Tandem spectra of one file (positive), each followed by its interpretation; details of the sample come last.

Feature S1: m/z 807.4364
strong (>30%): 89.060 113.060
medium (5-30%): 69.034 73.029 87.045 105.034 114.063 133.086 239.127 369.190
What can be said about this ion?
Low-mass fragments fit 89.060 C4H9O2+, 87.045 C4H7O2+, 73.029 C3H5O2+. Often a marker: 89.060 (polyethylene glycol unit); isomers are possible. Eluted at 751 s.

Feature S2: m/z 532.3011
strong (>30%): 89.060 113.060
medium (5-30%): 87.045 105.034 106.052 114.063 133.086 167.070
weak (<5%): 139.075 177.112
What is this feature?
Low-mass fragments fit 89.060 C4H9O2+, 87.045 C4H7O2+. Often a marker: 89.060 (polyethylene glycol unit); isomers are possible. Eluted at 750 s.

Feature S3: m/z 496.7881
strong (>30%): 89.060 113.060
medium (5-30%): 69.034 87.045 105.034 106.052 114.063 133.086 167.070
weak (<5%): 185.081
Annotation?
Low-mass fragments fit 89.060 C4H9O2+, 87.045 C4H7O2+. Often a marker: 89.060 (polyethylene glycol unit); isomers are possible. Eluted at 752 s.

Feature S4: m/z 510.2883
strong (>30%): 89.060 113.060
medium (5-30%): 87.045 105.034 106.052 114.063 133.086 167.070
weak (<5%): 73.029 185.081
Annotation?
Low-mass fragments fit 89.060 C4H9O2+, 87.045 C4H7O2+. Often a marker: 89.060 (polyethylene glycol unit); isomers are possible. Eluted at 751 s.

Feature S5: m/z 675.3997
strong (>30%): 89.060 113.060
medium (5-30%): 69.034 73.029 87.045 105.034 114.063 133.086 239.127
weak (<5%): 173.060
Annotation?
Low-mass fragments fit 89.060 C4H9O2+, 87.045 C4H7O2+, 73.029 C3H5O2+. Often a marker: 89.060 (polyethylene glycol unit); isomers are possible. Eluted at 749 s.

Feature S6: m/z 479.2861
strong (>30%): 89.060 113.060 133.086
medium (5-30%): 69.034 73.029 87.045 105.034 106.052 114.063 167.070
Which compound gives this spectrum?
Low-mass fragments fit 89.060 C4H9O2+, 87.045 C4H7O2+, 73.029 C3H5O2+. Often a marker: 89.060 (polyethylene glycol unit); isomers are possible. Candidate ion formulas, none certain: C23H43O10+, score 0.36. Eluted at 752 s.

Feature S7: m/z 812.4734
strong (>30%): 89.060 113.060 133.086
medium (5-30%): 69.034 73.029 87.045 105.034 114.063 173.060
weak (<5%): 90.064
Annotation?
Low-mass fragments fit 89.060 C4H9O2+, 87.045 C4H7O2+, 73.029 C3H5O2+. Often a marker: 89.060 (polyethylene glycol unit); isomers are possible. Eluted at 750 s.

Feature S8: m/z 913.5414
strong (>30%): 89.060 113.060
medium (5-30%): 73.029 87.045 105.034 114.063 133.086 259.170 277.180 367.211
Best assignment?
Low-mass fragments fit 89.060 C4H9O2+, 87.045 C4H7O2+, 73.029 C3H5O2+. Often a marker: 89.060 (polyethylene glycol unit); isomers are possible. Eluted at 749 s.

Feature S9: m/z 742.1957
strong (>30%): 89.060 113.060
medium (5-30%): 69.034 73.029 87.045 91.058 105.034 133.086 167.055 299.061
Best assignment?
Low-mass fragments fit 89.060 C4H9O2+, 87.045 C4H7O2+, 73.029 C3H5O2+. Often a marker: 89.060 (polyethylene glycol unit); isomers are possible. Candidate ion formulas, none certain: C35H36NO17+, score 0.20. Eluted at 750 s.

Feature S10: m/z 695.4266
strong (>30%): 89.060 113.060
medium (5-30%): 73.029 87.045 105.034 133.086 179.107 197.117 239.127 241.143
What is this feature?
Low-mass fragments fit 89.060 C4H9O2+, 87.045 C4H7O2+, 73.029 C3H5O2+. Often a marker: 89.060 (polyethylene glycol unit); isomers are possible. Eluted at 748 s.

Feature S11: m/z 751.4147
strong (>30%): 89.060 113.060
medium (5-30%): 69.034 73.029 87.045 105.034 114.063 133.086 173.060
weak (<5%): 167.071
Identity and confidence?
Low-mass fragments fit 89.060 C4H9O2+, 87.045 C4H7O2+, 73.029 C3H5O2+. Often a marker: 89.060 (polyethylene glycol unit); isomers are possible. Candidate ion formulas, none certain: C36H63O16+, score 0.14. Eluted at 754 s.

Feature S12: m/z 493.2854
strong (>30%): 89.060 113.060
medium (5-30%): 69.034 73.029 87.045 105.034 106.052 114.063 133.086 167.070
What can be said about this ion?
Low-mass fragments fit 89.060 C4H9O2+, 87.045 C4H7O2+, 73.029 C3H5O2+. Often a marker: 89.060 (polyethylene glycol unit); isomers are possible. Eluted at 752 s.

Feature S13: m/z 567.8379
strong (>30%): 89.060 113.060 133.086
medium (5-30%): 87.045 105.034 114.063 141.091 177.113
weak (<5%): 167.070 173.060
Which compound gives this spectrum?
Low-mass fragments fit 89.060 C4H9O2+, 87.045 C4H7O2+. Often a marker: 89.060 (polyethylene glycol unit); isomers are possible. Eluted at 747 s.

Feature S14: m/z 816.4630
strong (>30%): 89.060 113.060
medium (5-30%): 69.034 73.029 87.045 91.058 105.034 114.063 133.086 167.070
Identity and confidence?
Low-mass fragments fit 89.060 C4H9O2+, 87.045 C4H7O2+, 73.029 C3H5O2+. Often a marker: 89.060 (polyethylene glycol unit); isomers are possible. Eluted at 753 s.

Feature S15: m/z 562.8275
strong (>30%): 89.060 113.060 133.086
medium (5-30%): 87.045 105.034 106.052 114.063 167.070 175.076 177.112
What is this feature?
Low-mass fragments fit 89.060 C4H9O2+, 87.045 C4H7O2+. Often a marker: 89.060 (polyethylene glycol unit); isomers are possible. Eluted at 750 s.

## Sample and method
Organism: Theonella swinhoei
Acquired on: Q Exactive
Sample metadata: strain: yellow chemotype
Project: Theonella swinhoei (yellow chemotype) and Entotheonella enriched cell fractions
